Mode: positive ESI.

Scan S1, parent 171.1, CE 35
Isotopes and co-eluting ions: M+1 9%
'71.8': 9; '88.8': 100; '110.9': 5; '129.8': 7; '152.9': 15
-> Best ion formula, uncertain: C9H19N2O+. This spectrum alone may not be enough to confirm it. tR 2058 s.

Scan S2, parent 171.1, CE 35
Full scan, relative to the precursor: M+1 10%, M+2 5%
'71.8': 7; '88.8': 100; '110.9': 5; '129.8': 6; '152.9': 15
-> Best ion formula, uncertain: C9H19N2O+. This spectrum alone may not be enough to confirm it. tR 2081 s.

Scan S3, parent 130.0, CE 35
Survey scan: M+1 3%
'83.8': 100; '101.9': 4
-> Best ion formula, uncertain: C5H8NO3+. This spectrum alone may not be enough to confirm it. tR 2089 s.

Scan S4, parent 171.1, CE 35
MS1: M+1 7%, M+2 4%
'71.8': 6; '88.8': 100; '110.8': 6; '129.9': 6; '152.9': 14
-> Best ion formula, uncertain: C9H19N2O+. This spectrum alone may not be enough to confirm it. tR 2089 s.

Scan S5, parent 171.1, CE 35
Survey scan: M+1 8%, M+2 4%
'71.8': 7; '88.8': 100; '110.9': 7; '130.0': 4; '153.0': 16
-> Best ion formula, uncertain: C9H19N2O+. This spectrum alone may not be enough to confirm it. tR 2091 s.

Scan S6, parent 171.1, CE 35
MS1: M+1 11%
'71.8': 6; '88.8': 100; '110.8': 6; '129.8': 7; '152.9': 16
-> Best ion formula, uncertain: C9H19N2O+. This spectrum alone may not be enough to confirm it. tR 2093 s.

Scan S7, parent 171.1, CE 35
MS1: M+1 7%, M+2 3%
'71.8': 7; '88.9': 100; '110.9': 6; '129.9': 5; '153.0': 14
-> Best ion formula, uncertain: C9H19N2O+. This spectrum alone may not be enough to confirm it. tR 2095 s.

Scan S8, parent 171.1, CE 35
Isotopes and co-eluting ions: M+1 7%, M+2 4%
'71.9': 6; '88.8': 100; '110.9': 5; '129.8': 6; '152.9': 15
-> Best ion formula, uncertain: C9H19N2O+. This spectrum alone may not be enough to confirm it. tR 2096 s.

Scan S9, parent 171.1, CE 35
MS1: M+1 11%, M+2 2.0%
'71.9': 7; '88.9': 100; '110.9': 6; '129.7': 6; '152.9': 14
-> Best ion formula, uncertain: C9H19N2O+. This spectrum alone may not be enough to confirm it. tR 2098 s.

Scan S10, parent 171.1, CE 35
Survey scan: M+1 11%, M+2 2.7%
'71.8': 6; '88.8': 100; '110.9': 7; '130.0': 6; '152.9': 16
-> Best ion formula, uncertain: C9H19N2O+. This spectrum alone may not be enough to confirm it. tR 2100 s.

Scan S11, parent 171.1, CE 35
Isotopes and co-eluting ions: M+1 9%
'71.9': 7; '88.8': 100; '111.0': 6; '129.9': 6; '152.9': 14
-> Best ion formula, uncertain: C9H19N2O+. This spectrum alone may not be enough to confirm it. tR 2102 s.

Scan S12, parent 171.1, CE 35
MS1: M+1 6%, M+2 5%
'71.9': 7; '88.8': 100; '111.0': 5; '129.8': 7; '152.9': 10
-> Best ion formula, uncertain: C9H19N2O+. This spectrum alone may not be enough to confirm it. tR 2104 s.

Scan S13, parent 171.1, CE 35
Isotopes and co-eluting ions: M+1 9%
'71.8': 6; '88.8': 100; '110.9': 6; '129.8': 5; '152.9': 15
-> Best ion formula, uncertain: C9H19N2O+. This spectrum alone may not be enough to confirm it. tR 2106 s.

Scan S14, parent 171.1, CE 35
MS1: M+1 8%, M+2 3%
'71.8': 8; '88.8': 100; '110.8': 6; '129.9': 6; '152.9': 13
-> Best ion formula, uncertain: C9H19N2O+. This spectrum alone may not be enough to confirm it. tR 2108 s.

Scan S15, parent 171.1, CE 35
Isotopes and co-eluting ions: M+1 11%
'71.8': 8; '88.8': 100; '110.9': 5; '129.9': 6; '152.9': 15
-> Best ion formula, uncertain: C9H19N2O+. This spectrum alone may not be enough to confirm it. tR 2110 s.

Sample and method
Source given for the study: Solanum lycopersicum
Instrument: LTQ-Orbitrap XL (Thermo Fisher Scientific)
Run details: organism: Solanum lycopersicum; dev stage: stage 3 fruit; tissue: fruit; isolate: KTP001
Title: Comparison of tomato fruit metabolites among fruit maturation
